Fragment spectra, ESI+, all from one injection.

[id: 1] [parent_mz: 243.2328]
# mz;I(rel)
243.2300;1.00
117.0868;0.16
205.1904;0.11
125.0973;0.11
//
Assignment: Best ion formula, uncertain: C15H31O2+. Eluted at 7.3 min.

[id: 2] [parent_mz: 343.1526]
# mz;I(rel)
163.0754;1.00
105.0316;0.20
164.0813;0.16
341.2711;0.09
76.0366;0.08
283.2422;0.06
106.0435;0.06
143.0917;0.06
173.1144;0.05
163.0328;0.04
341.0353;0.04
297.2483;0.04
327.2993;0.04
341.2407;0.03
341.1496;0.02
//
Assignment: Likely Di(propylene glycol) dibenzoate, CC(COCC(C)OC(=O)c1ccccc1)OC(=O)c1ccccc1 (C20H22O5, [M+H]+). A better scan would help confirm this. Eluted at 7.4 min.
Chance of each structure for C20H22O5 [M+H]+: Di(propylene glycol) dibenzoate, CC(COCC(C)OC(=O)c1ccccc1)OC(=O)c1ccccc1 (74%); 2-(2-benzoyloxypropoxy)propyl benzoate, CC(COC(=O)c1ccccc1)OCC(C)OC(=O)c1ccccc1 (5%); 3-(3-benzoyloxypropoxy)propyl benzoate, O=C(OCCCOCCCOC(=O)c1ccccc1)c1ccccc1 (4%); something else (17%)
Peak formulas, by exact mass: m/z 105.0316 C7H5O+ benzoyl; m/z 163.0754 C10H11O2+ (*CC(C)OC(=O)c1ccccc1)

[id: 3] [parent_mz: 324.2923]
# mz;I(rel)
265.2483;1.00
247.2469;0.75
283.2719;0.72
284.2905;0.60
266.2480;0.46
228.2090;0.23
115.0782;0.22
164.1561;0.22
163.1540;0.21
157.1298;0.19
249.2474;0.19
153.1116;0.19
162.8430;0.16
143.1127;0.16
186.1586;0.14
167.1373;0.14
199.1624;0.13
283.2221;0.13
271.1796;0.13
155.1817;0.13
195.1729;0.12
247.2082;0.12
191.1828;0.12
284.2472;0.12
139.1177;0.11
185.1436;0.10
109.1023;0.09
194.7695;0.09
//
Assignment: Best ion formula, uncertain: C20H38NO2+. A better scan would help confirm this. Some main peaks are unassigned, so the spectrum may be mixed. Eluted at 7.7 min.

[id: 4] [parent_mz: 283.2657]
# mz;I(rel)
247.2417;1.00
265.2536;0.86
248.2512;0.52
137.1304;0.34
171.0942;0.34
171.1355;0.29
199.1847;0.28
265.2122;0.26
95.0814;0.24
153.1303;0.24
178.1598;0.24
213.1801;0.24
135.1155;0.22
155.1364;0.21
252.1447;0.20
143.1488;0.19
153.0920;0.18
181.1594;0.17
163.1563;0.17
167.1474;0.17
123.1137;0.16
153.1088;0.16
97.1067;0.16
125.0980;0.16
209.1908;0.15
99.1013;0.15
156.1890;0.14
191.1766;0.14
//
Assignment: Composition C18H35O2+; not identified further. A better scan would help confirm this. Some main peaks are unassigned, so the spectrum may be mixed. Eluted at 7.7 min.

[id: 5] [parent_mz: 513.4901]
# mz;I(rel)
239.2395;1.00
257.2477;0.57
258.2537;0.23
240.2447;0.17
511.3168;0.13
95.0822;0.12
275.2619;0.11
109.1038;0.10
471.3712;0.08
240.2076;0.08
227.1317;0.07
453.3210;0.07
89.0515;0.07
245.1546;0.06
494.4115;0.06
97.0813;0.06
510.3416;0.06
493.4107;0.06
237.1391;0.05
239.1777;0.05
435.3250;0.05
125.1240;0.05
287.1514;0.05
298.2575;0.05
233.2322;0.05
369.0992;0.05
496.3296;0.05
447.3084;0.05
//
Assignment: Best ion formula, uncertain: C32H65O4+. A better scan would help confirm this. Eluted at 7.6 min.
Peak formulas, by exact mass: m/z 239.2395 C16H31O+; m/z 257.2477 C16H33O2+

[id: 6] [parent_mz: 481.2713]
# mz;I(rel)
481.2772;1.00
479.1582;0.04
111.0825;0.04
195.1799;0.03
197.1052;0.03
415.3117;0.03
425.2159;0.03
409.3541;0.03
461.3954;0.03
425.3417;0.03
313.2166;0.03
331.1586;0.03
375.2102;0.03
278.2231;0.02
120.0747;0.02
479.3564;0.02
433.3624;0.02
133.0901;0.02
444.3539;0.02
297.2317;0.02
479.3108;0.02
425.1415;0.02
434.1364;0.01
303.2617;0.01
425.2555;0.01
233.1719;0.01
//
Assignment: Best ion formula, uncertain: C24H42NaO8+. Another ion of the same compound would help confirm this. Eluted at 7.4 min.

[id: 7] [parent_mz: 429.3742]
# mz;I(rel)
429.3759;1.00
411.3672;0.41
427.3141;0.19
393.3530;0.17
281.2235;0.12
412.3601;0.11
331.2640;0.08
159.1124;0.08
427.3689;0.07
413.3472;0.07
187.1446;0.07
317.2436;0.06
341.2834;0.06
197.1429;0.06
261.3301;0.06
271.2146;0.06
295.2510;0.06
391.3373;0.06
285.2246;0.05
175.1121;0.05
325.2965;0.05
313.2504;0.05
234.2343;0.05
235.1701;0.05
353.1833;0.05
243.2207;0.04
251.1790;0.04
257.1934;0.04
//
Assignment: Best ion formula, uncertain: C29H49O2+. A better scan would help confirm this. Eluted at 7.5 min.

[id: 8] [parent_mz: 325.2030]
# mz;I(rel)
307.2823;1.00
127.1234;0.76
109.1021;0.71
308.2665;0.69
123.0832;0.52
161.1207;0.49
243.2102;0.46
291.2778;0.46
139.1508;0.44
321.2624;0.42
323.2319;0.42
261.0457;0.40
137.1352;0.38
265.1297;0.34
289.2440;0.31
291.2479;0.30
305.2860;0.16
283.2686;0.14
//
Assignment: By mass alone: 127.1234 C7H15N2+, 109.1021 C8H13+. Eluted at 7.2 min.

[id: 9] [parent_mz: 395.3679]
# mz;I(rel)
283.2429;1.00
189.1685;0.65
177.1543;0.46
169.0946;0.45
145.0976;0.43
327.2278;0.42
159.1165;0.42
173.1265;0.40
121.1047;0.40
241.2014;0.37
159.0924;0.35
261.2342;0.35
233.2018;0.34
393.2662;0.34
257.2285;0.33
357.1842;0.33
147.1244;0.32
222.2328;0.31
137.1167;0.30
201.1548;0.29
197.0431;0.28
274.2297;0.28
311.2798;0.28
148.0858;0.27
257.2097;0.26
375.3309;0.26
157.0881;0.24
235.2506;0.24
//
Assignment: Best ion formula, uncertain: C29H47+. Another ion of the same compound would help confirm this. Some main peaks are unassigned, so the spectrum may be mixed. Eluted at 7.8 min.

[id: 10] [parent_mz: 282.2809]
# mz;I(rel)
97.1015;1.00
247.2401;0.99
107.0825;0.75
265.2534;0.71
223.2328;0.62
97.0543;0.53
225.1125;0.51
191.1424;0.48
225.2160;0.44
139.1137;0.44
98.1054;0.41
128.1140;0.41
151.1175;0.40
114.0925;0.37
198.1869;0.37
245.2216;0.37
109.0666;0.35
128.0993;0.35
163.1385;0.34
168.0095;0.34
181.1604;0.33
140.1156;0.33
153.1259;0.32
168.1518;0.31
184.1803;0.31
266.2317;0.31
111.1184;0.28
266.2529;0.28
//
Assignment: Composition C18H36NO+; not identified further. A better scan would help confirm this. Eluted at 7.2 min.

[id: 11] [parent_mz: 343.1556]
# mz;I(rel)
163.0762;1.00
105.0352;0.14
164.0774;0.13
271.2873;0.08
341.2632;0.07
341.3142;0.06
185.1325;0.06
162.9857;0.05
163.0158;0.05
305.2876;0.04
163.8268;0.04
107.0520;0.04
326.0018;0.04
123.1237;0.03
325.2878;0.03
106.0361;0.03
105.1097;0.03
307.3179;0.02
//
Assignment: Likely Di(propylene glycol) dibenzoate, CC(COCC(C)OC(=O)c1ccccc1)OC(=O)c1ccccc1 or a close isomer (C20H22O5, [M+H]+). A better scan would help confirm this. Eluted at 7.4 min.
Chance of each structure for C20H22O5 [M+H]+: Di(propylene glycol) dibenzoate, CC(COCC(C)OC(=O)c1ccccc1)OC(=O)c1ccccc1 (39%); 2-(2-benzoyloxypropoxy)propyl benzoate, CC(COC(=O)c1ccccc1)OCC(C)OC(=O)c1ccccc1 (9%); 3-(3-benzoyloxypropoxy)propyl benzoate, O=C(OCCCOCCCOC(=O)c1ccccc1)c1ccccc1 (8%); 2-(1-benzoyloxypropan-2-yloxy)propyl benzoate, CC(COC(=O)c1ccccc1)OC(C)COC(=O)c1ccccc1 (7%); something else (37%)
Peak formulas, by exact mass: m/z 105.0352 C7H5O+; m/z 163.0762 C10H11O2+; m/z 185.1325 C14H17+

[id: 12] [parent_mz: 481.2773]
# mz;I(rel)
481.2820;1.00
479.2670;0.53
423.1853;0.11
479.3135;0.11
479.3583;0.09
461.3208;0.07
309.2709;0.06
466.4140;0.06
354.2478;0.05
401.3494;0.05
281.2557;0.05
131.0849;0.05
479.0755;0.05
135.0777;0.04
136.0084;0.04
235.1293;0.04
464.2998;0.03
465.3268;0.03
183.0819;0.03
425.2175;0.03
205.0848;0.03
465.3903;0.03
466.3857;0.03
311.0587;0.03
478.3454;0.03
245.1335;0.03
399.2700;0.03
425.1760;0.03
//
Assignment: Composition C24H42NaO8+; not identified further. Another ion of the same compound would help confirm this. Eluted at 7.5 min.

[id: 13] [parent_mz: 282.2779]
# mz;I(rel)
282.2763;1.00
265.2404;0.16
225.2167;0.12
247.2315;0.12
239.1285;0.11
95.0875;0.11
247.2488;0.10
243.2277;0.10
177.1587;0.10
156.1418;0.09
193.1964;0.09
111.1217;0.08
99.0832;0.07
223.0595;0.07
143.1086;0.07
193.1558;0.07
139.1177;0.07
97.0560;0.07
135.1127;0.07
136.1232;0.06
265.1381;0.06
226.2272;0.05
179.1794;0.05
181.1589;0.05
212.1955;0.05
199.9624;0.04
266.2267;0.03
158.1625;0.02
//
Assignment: Best ion formula, uncertain: C18H36NO+. Eluted at 7.2 min.

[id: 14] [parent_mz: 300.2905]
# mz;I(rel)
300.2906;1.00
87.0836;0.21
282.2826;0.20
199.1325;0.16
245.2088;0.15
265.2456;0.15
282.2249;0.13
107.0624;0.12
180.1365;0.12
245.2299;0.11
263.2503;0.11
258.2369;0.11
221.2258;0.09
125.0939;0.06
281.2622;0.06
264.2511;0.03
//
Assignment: Best ion formula, uncertain: C18H38NO2+. A better scan would help confirm this. Eluted at 7.2 min.

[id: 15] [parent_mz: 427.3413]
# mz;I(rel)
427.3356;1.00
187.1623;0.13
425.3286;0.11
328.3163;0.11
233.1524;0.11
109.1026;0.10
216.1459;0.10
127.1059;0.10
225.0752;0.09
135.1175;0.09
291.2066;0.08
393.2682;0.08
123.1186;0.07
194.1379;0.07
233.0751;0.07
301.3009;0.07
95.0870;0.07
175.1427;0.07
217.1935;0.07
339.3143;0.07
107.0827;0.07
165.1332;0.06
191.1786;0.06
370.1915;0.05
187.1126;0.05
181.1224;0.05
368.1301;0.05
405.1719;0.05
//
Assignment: By mass alone: 135.1175 C10H15+, 123.1186 C9H15+, 109.1026 C8H13+, 95.0870 C7H11+. Eluted at 7.7 min.

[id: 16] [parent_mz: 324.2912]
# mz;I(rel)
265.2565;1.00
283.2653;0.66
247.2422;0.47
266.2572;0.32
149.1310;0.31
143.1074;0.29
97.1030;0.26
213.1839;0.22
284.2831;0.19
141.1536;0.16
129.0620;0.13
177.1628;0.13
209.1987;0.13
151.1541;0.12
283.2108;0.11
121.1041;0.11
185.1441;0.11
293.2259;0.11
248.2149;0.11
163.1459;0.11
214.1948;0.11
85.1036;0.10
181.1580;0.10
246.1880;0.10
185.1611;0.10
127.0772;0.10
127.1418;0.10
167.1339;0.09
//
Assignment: Best ion formula, uncertain: C20H38NO2+. A better scan would help confirm this. Some main peaks are unassigned, so the spectrum may be mixed. Eluted at 7.7 min.

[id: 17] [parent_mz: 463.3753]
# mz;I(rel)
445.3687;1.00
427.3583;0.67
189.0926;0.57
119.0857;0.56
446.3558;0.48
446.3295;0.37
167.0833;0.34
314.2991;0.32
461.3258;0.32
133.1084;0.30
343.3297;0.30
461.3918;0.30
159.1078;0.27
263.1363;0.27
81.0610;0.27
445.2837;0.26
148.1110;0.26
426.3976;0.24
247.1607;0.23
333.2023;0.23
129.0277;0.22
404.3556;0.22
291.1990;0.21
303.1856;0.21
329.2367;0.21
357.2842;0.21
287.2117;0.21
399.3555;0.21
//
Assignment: Best ion formula, uncertain: C29H51O4+. Some main peaks are unassigned, so the spectrum may be mixed. Eluted at 7.8 min.

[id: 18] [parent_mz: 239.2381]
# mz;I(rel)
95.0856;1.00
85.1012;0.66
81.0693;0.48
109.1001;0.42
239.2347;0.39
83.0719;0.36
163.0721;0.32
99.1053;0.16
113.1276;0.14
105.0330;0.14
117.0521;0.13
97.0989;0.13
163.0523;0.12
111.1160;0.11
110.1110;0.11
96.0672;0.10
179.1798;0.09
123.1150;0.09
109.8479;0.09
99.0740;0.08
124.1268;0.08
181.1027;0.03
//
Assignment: Ion C16H31O+, likely [M+H-H2O]+ of C16H32O2; structure open. A better scan would help confirm this. Eluted at 7.6 min.
Chance of each structure for C16H32O2 [M+H-H2O]+: Palmitic acid, CCCCCCCCCCCCCCCC(=O)O (42%); 2,3-dimethyltetradecanoic acid, CCCCCCCCCCCC(C)C(C)C(=O)O (3%); something else (55%)
Peak formulas, by exact mass: m/z 81.0693 C6H9+; m/z 85.1012 C6H13+; m/z 95.0856 C7H11+; m/z 109.1001 C8H13+; m/z 111.1160 C8H15+; m/z 123.1150 C9H15+; m/z 179.1798 C13H23+ loss of C3H8O; m/z 239.2347 precursor

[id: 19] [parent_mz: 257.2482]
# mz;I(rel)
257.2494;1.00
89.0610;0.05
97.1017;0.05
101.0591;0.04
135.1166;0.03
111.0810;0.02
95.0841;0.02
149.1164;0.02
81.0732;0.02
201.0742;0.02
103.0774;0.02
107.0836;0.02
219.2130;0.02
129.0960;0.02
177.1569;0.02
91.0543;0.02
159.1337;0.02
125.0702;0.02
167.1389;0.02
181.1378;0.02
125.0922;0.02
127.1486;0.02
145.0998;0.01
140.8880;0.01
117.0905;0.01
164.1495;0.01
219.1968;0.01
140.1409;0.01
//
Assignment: Best ion formula, uncertain: C16H33O2+. Eluted at 7.6 min.

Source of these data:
Source given for the study: environmental samples
Acquired on: maXis
Sample: setting: temperate forest facility; method: reverse phase C18, positive ESI, maXis II; treatment: cadaver decomposition; material: soil swab near human cadaver
Title: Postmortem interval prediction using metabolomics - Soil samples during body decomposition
